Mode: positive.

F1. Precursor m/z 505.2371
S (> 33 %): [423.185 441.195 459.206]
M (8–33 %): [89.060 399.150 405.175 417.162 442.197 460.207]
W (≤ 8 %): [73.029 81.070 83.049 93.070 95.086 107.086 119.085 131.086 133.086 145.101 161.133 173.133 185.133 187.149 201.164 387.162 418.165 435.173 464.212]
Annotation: By mass alone: 161.133 C12H17+, 119.085 C9H11+, 107.086 C8H11+, 95.086 C7H11+, 89.060 C4H9O2+, 81.070 C6H9+. No formula scored well. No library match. tR 4.9 min.

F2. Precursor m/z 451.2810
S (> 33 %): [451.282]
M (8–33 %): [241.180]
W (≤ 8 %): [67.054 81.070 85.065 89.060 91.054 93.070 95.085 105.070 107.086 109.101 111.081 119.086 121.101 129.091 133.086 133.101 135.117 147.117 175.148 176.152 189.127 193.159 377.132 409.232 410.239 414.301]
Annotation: Ion formula probably C27H40NaO4+. Another ion of the same compound would help confirm this. (p = 0.81). tR 5.0 min.
Peaks:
  451.282 C27H40NaO4+ (precursor)
  241.180 C14H25O3+
  193.159 C13H21O+
  189.127 C13H17O+
  175.148 C13H19+
  147.117 C11H15+
  135.117 C10H15+
  129.091 C7H13O2+
  121.101 C9H13+
  119.086 C9H11+
  111.081 C7H11O+
  109.101 C8H13+
  107.086 C8H11+
  105.070 C8H9+
  95.085 C7H11+
  93.070 C7H9+
  91.054 C7H7+
  85.065 C5H9O+
  81.070 C6H9+
  67.054 C5H7+

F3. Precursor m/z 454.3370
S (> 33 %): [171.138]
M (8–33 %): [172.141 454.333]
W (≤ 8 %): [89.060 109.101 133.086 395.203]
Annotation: Tentatively CCCCCCCC(=O)OCCOCCOCCOCCOCCOCCOCC (C22H44O8, [M+NH4]+). Likely class: Fatty Acyls. (p = 0.55). tR 5.1 min.
Possible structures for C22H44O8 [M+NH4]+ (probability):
  CCCCCCCC(=O)OCCOCCOCCOCCOCCOCCOCC (0.55)
  CCCCC(CC)C(=O)OCCOCCOCCOCCOCCOCCOCC (0.08)
  not listed (0.37)
Peaks:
  454.333 C22H48NO8+ (precursor)
  171.138 C10H19O2+
  89.060 C4H9O2+

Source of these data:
Sample origin: Homo sapiens
Acquired on: Q Exactive
Study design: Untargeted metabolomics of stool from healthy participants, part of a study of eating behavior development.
Material: stool
Method: C18 RP-UHPLC, Q Exactive, positive mode
Extract: ethanol-water (9:1)
Clinical group: healthy
Dataset: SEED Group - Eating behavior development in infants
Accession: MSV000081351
